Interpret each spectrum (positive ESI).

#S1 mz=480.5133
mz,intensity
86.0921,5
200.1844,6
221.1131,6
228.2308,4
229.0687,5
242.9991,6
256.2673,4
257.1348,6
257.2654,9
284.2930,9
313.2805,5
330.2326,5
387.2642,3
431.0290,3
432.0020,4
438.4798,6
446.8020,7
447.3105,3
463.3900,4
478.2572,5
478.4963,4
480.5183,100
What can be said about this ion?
Ion formula probably C32H66NO+. A better scan would help confirm this. Retention 14.3 min.

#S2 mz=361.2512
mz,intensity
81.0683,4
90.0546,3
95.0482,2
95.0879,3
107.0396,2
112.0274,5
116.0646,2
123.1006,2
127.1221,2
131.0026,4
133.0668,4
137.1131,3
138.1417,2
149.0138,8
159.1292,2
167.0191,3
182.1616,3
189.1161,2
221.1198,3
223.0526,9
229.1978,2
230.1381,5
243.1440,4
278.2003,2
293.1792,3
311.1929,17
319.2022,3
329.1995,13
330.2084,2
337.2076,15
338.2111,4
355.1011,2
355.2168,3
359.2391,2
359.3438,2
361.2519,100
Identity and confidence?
Precursor loses CH5N to 330.2084, C3H6 to 319.2022. Fragments with one fitting formula: 127.1221 C7H15N2+, 90.0546 C3H8NO2+. Formula: undetermined. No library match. Retention 9.0 min.

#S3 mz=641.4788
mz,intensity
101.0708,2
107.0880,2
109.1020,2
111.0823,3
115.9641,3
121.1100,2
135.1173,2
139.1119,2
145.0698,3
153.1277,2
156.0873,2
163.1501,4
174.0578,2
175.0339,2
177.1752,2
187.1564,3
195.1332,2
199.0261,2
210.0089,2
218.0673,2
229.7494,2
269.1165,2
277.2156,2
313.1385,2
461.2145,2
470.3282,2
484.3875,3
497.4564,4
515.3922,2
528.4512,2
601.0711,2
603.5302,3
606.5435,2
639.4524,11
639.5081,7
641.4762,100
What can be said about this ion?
Ion formula probably C40H65O6+. A better scan would help confirm this. Retention 12.1 min.

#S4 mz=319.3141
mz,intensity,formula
119.0805,2,
123.0932,25,C7H11N2+
149.1200,2,
150.1057,3,
175.0058,3,
184.2048,3,
208.0700,4,
270.2864,4,
278.1287,3,
304.2856,2,
317.1559,3,
317.1830,2,
319.3125,100,C21H39N2+ precursor
Best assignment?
Tentatively N,N-dimethyl-1-tetradecylpyridin-1-ium-4-amine, CCCCCCCCCCCCCC[n+]1ccc(N(C)C)cc1 or a related isomer (C21H39N2, [M]+). A better scan would help confirm this. Retention 12.4 min.
Possible structures for C21H39N2 [M]+ (probability): N,N-dimethyl-1-tetradecylpyridin-1-ium-4-amine, CCCCCCCCCCCCCC[n+]1ccc(N(C)C)cc1 (0.66) | something else (0.34)

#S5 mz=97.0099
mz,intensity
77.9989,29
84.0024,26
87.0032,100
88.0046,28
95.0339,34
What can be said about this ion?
Ion formula probably C2H3F2O2+. Some main peaks are unassigned, so the spectrum may be mixed. Retention 14.7 min.

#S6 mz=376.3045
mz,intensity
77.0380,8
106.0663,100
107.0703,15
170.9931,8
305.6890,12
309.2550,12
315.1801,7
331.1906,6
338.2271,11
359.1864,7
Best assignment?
Fragments with one fitting formula: 106.0663 C7H8N+. Formula candidates: C20H42NO5+, score 0.15; C27H38N+, score 0.13. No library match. Retention 13.0 min.

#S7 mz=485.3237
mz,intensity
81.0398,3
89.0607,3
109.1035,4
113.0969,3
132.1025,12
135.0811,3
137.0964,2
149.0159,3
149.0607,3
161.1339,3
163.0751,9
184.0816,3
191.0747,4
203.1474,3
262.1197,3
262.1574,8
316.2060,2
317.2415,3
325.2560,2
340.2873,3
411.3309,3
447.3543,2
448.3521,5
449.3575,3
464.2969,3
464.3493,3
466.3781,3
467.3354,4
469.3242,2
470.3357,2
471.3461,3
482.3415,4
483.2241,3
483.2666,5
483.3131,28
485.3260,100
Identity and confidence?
Ion formula probably C30H45O5+. A better scan would help confirm this. Retention 9.0 min.

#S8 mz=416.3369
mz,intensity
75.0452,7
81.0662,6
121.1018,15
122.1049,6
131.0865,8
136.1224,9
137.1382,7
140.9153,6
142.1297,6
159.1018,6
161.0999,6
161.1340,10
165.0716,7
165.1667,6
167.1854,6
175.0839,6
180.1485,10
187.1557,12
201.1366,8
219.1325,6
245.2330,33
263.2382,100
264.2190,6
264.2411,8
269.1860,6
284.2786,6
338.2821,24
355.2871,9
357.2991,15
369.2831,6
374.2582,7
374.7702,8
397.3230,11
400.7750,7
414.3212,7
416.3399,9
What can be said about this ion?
Fragments with one fitting formula: 161.1340 C12H17+, 75.0452 C3H7O2+. Formula: undetermined. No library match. Retention 9.2 min.

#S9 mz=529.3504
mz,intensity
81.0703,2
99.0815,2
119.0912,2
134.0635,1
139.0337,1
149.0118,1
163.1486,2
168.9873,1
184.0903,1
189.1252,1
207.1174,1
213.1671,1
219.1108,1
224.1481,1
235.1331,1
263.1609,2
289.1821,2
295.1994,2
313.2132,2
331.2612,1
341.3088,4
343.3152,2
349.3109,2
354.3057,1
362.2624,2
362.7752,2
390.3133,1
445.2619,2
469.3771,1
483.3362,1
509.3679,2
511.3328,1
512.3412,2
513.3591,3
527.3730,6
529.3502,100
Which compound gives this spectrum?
Ion formula probably C30H50NaO6+. A better scan would help confirm this. Retention 9.5 min.

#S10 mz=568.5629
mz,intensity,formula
85.1034,4,C6H13+
100.0763,2,C5H10NO+
125.1330,2,C9H17+
135.1212,2,
149.1347,2,C11H17+
165.1735,3,
169.1601,2,C11H21O+
184.2073,2,C12H26N+
233.1561,2,
239.1470,2,
252.2657,2,
254.2847,2,C17H36N+
265.2648,2,
282.2800,25,C18H36NO+
283.2865,3,
299.3128,2,
300.2928,25,C18H38NO2+
301.2448,3,
301.2950,9,
312.3281,6,C20H42NO+
313.3252,2,
324.3252,2,C21H42NO+
328.2975,2,
341.2935,2,
347.3395,2,
361.9943,3,
500.0740,2,
520.5790,2,
530.5370,2,
547.4856,2,
548.5370,2,
552.5698,2,
565.4559,4,
566.3600,2,
566.5552,2,
568.5661,100,C36H74NO3+ precursor
Best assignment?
Ion formula probably C36H74NO3+. A better scan would help confirm this. Retention 14.2 min.

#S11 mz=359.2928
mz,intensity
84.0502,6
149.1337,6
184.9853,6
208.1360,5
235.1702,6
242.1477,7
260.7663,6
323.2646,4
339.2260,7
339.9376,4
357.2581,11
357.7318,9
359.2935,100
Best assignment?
Ion formula probably C22H40NaO2+. This ion alone may not settle the call. Retention 12.4 min.

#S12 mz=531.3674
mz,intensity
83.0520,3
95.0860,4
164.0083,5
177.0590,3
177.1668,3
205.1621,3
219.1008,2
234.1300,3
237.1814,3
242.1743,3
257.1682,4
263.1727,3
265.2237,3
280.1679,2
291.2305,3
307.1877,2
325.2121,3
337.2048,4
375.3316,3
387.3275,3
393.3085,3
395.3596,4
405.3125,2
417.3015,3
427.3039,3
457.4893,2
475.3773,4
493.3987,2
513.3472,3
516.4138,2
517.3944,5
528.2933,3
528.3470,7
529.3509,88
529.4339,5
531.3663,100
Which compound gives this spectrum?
Ion formula probably C30H52NaO6+. A better scan would help confirm this. Retention 9.4 min.

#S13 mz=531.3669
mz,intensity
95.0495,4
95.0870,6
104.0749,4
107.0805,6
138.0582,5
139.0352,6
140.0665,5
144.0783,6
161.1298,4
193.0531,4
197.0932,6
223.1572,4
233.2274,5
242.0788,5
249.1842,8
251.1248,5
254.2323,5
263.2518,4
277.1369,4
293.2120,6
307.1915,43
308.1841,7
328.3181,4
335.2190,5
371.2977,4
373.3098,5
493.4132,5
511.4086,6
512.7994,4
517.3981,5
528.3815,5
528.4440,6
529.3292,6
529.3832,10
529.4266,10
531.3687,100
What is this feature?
Fragments with one fitting formula: 107.0805 C3H11N2O2+, 95.0870 C7H11+. Formula: undetermined. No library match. Retention 10.9 min.

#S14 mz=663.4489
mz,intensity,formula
133.1059,4,
149.1314,4,
171.1403,4,
175.1118,4,C12H15O+
181.1296,3,
239.0956,5,
251.0469,4,C12H12O4P+
268.2690,5,
279.2377,4,
327.0794,34,
328.0727,4,
331.2641,4,
341.3002,4,
359.0226,4,
361.3034,5,
368.1464,4,
377.3295,4,
383.1434,32,C22H24O4P+
384.1521,9,
419.2331,5,C24H36O4P+
429.0883,12,
439.2026,31,C26H32O4P+
440.2067,18,
495.2682,64,C30H40O4P+
496.2653,21,
497.2594,5,
521.4622,4,
551.3333,45,C34H48O4P+
552.3317,18,
600.4753,4,
607.3949,39,C38H56O4P+
608.3900,10,
630.5583,4,
660.4957,9,
661.5027,15,
663.4521,100,C42H64O4P+ precursor
Which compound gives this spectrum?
Likely formula C42H63O4P ([M+H]+, ion C42H64O4P+). A better scan would help confirm this. Retention 12.2 min.
Possible structures for C42H63O4P [M+H]+ (probability): Tris(2,4-di-tert-butylphenyl)phosphate, CC(C)(C)c1ccc(OP(=O)(Oc2ccc(C(C)(C)C)cc2C(C)(C)C)Oc2ccc(C(C)(C)C)cc2C(C)(C)C)c(C(C)(C)C)c1 (0.16) | tris(2,6-ditert-butylphenyl) phosphate, CC(C)(C)c1cccc(C(C)(C)C)c1OP(=O)(Oc1c(C(C)(C)C)cccc1C(C)(C)C)Oc1c(C(C)(C)C)cccc1C(C)(C)C (0.05) | something else (0.79)

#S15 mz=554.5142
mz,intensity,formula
83.0862,5,C6H11+
85.1005,10,C6H13+
109.0893,5,
123.1188,6,C9H15+
170.1946,5,
201.0513,6,
219.2094,7,
241.2663,5,
247.2439,5,C18H31+
252.2712,24,C17H34N+
256.2637,15,C16H34NO+
264.2690,70,C18H34N+
265.2701,24,
266.2501,5,C17H32NO+
266.2743,8,
282.2450,6,C17H32NO2+
282.2809,43,C18H36NO+
283.2989,6,C19H39O+
284.3047,6,
284.3246,5,
300.2896,26,C18H38NO2+
301.2929,8,
312.2549,7,C18H34NO3+
318.2826,6,
318.3136,7,
326.2704,8,C19H36NO3+
330.2651,5,C18H36NO4+
415.4192,5,C26H55O3+
518.4894,24,
519.5014,11,
523.4952,5,
536.5045,100,C34H66NO3+
537.5160,33,
538.5203,48,
539.5149,11,
551.6157,6,
Which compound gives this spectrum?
Likely formula C34H67NO4 ([M+H]+, ion C34H68NO4+). Retention 13.3 min.

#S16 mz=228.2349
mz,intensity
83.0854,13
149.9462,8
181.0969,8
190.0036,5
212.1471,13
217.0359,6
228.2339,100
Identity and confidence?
Ion formula probably C14H30NO+. A better scan would help confirm this. Retention 9.8 min.

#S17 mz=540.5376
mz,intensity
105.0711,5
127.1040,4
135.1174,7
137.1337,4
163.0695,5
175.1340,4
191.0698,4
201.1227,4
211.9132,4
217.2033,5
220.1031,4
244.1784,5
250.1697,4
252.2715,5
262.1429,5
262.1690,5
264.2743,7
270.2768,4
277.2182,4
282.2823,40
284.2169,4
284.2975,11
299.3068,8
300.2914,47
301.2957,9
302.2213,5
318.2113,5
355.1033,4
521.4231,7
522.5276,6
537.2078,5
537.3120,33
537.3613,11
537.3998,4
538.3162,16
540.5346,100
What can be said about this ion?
Ion formula probably C34H70NO3+. Retention 11.5 min.

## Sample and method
Sample origin: Mus musculus
Mass spectrometer: maXis
Preparation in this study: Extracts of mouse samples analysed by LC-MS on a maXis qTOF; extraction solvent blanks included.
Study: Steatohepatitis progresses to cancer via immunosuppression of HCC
